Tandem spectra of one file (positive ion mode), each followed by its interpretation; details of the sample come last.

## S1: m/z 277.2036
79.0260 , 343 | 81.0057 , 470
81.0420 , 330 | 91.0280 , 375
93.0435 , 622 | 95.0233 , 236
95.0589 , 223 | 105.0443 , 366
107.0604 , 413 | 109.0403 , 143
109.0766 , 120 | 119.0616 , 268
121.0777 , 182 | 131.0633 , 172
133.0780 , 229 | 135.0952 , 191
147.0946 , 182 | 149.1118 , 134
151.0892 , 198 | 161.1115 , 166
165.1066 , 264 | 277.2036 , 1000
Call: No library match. No formula scored well. Fragments with one fitting formula: 109.0766 C6H9N2+, 107.0604 C6H7N2+, 105.0443 C6H5N2+. Elutes at 5.3 min.

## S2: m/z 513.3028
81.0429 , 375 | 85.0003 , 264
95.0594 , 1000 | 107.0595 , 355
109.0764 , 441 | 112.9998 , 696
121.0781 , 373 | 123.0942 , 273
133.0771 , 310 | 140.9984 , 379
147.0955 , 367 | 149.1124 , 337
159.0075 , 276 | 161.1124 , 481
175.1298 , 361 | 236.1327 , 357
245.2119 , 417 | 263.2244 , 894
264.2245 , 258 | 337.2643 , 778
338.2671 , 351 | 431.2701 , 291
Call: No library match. No formula scored well. Fragments with one fitting formula: 109.0764 C6H9N2+, 107.0595 C6H7N2+. Elutes at 5.1 min.

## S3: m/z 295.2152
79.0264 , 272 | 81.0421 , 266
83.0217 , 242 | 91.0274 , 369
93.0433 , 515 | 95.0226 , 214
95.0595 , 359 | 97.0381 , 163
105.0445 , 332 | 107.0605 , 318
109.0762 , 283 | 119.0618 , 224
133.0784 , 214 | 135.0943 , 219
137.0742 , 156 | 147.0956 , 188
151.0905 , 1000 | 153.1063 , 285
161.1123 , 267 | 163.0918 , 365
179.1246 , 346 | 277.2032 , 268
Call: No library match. No formula scored well. Neutral losses: H2O to 277.2032. Fragments with one fitting formula: 109.0762 C6H9N2+, 107.0605 C6H7N2+, 105.0445 C6H5N2+. Elutes at 5.2 min.

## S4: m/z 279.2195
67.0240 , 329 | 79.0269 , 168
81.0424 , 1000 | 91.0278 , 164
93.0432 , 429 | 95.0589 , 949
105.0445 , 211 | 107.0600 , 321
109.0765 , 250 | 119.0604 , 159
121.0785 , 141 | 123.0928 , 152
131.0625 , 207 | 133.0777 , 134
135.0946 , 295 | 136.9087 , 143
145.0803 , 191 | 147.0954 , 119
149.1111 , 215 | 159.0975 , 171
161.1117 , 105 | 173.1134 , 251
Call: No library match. No formula scored well. Fragments with one fitting formula: 119.0604 C7H7N2+, 109.0765 C6H9N2+, 107.0600 C6H7N2+, 105.0445 C6H5N2+. Elutes at 5.0 min.

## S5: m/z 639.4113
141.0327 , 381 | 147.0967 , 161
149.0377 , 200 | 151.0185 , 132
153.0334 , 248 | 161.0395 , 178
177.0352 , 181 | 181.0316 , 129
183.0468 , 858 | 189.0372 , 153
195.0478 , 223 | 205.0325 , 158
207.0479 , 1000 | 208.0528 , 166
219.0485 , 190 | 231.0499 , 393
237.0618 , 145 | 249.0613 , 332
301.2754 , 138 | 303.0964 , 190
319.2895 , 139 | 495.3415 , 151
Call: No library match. No formula scored well. Elutes at 5.4 min.

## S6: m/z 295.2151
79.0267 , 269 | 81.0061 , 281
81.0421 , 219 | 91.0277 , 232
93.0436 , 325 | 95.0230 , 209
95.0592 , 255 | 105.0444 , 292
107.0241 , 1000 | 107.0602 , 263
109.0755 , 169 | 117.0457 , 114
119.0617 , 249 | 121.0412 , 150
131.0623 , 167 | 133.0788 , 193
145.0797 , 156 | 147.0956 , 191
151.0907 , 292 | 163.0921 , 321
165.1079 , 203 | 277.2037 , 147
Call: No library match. No formula scored well. Neutral losses: H2O to 277.2037. Fragments with one fitting formula: 109.0755 C6H9N2+, 107.0602 C6H7N2+, 105.0444 C6H5N2+. Elutes at 5.2 min.

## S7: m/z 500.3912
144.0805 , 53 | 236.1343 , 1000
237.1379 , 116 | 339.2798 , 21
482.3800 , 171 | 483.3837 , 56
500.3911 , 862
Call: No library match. No formula scored well. Neutral losses: H2O to 482.3800. Fragments with one fitting formula: 144.0805 C10H10N+. Elutes at 5.4 min.

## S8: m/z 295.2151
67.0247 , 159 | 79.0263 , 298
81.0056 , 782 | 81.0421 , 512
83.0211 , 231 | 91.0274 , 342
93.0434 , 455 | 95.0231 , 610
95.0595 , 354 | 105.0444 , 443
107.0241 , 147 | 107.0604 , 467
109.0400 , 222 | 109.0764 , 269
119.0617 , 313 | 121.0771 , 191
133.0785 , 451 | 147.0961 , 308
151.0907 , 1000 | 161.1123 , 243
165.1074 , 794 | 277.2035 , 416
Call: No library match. No formula scored well. Neutral losses: H2O to 277.2035. Fragments with one fitting formula: 109.0764 C6H9N2+, 109.0400 C5H5N2O+, 107.0604 C6H7N2+, 105.0444 C6H5N2+, 95.0595 C5H7N2+. Elutes at 5.2 min.

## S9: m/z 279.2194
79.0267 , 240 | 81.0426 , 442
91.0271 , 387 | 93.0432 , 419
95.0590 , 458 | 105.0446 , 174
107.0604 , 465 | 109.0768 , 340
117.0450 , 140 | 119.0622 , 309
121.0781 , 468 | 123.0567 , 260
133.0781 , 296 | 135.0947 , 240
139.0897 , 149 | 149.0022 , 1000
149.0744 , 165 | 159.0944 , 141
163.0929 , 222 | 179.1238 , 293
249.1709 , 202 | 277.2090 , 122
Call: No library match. No formula scored well. Fragments with one fitting formula: 109.0768 C6H9N2+, 107.0604 C6H7N2+, 105.0446 C6H5N2+. Elutes at 5.3 min.

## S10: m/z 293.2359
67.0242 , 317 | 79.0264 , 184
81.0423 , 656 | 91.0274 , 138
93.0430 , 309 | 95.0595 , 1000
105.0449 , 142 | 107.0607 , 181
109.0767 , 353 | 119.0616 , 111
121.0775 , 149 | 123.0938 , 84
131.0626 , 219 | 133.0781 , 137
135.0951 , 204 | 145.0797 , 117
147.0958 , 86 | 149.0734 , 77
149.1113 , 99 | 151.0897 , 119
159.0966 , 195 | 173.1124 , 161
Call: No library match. No formula scored well. Fragments with one fitting formula: 109.0767 C6H9N2+. Elutes at 5.7 min.

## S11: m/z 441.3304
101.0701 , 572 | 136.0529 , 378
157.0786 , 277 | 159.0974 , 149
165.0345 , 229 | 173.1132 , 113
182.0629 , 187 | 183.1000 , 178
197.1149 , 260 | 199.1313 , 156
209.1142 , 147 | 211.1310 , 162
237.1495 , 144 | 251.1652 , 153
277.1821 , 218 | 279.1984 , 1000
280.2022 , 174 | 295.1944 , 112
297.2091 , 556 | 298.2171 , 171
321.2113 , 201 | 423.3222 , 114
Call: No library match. No formula scored well. Fragments with one fitting formula: 101.0701 C4H9N2O+. Elutes at 5.5 min.

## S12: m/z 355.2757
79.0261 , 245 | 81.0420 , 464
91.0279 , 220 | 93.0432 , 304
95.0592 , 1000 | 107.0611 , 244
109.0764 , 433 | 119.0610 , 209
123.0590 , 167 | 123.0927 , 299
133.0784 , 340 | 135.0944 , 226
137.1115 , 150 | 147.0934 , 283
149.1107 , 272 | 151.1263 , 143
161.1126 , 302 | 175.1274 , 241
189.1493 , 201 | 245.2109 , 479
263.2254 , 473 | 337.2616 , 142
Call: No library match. No formula scored well. Fragments with one fitting formula: 109.0764 C6H9N2+. Elutes at 5.7 min.

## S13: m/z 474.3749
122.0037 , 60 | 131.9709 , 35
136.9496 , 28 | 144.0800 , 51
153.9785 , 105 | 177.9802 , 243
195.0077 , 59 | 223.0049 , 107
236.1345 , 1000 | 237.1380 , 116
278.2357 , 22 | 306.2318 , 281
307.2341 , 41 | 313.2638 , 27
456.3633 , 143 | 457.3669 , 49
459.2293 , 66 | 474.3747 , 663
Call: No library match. No formula scored well. Neutral losses: H2O to 456.3633. Fragments with one fitting formula: 144.0800 C10H10N+. Elutes at 5.3 min.

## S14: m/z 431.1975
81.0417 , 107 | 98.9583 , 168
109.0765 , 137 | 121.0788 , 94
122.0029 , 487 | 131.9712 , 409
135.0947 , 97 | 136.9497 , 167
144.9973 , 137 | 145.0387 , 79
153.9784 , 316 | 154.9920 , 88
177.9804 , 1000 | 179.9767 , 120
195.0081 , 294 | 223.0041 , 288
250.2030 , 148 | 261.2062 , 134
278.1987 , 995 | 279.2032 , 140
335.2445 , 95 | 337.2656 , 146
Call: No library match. No formula scored well. Fragments with one fitting formula: 109.0765 C6H9N2+. Elutes at 5.0 min.

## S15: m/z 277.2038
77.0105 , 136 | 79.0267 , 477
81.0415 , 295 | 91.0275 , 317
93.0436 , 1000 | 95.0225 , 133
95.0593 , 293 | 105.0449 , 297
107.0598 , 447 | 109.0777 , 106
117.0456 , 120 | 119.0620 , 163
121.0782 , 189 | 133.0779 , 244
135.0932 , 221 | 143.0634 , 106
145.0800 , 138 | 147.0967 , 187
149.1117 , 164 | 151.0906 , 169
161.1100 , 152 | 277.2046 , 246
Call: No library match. No formula scored well. Fragments with one fitting formula: 105.0449 C6H5N2+. Elutes at 5.2 min.

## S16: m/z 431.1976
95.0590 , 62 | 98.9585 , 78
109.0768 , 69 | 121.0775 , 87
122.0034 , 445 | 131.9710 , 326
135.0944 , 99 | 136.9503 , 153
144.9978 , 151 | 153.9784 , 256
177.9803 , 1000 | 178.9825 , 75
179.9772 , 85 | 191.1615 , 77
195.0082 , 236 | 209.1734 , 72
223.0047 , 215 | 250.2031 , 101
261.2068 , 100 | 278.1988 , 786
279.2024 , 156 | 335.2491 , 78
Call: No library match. No formula scored well. Fragments with one fitting formula: 109.0768 C6H9N2+. Elutes at 5.0 min.

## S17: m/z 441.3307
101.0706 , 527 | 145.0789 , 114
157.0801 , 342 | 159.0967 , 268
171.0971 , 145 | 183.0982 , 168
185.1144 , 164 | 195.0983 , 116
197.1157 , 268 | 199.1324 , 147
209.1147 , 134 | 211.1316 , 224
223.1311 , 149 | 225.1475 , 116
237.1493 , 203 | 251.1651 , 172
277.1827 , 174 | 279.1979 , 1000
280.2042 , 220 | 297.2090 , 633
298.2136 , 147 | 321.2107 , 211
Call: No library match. No formula scored well. Fragments with one fitting formula: 101.0706 C4H9N2O+. Elutes at 5.6 min.

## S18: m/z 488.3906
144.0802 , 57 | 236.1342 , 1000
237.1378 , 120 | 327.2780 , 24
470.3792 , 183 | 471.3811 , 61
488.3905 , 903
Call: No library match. No formula scored well. Neutral losses: H2O to 470.3792. Fragments with one fitting formula: 144.0802 C10H10N+. Elutes at 5.5 min.

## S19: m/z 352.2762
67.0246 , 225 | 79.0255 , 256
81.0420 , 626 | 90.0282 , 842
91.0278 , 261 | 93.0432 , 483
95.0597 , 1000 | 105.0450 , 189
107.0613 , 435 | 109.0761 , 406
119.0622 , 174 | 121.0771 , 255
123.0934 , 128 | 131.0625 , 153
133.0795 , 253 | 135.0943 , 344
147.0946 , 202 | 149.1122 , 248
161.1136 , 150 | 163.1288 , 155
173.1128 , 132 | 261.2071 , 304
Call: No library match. No formula scored well. Fragments with one fitting formula: 109.0761 C6H9N2+, 105.0450 C6H5N2+, 95.0597 C5H7N2+. Elutes at 5.6 min.

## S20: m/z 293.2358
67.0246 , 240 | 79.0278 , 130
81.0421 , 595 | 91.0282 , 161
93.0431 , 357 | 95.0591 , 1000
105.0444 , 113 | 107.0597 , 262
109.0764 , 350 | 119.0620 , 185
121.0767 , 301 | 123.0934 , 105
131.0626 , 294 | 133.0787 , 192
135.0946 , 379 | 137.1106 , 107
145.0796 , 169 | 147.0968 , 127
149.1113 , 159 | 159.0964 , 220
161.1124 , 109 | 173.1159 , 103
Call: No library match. No formula scored well. Fragments with one fitting formula: 109.0764 C6H9N2+. Elutes at 5.6 min.

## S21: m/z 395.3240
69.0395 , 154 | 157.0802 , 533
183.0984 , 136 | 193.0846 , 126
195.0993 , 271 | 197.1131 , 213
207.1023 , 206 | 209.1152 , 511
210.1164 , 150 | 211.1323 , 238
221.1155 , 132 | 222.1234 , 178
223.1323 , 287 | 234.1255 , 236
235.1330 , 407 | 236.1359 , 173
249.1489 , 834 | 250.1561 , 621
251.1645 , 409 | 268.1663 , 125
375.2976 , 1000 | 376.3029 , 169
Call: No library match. No formula scored well. Elutes at 5.7 min.

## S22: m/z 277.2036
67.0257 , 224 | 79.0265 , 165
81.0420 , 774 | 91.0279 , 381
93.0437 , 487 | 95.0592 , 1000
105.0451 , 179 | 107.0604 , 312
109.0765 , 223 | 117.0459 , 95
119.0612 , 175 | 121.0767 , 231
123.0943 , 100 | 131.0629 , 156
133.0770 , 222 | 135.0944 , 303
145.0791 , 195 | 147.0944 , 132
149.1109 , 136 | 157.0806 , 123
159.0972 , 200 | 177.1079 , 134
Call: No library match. No formula scored well. Fragments with one fitting formula: 109.0765 C6H9N2+, 107.0604 C6H7N2+, 105.0451 C6H5N2+. Elutes at 4.9 min.

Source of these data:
Organism listed for the study: Several mushrooms species
Mass spectrometer: impact HD
Sample: setting: wild collected, mushroom festival, rural; extract: methanol; material: mushroom fruiting body tissue
Dataset: Mount Pisgah Mushrooms 2019 Samples
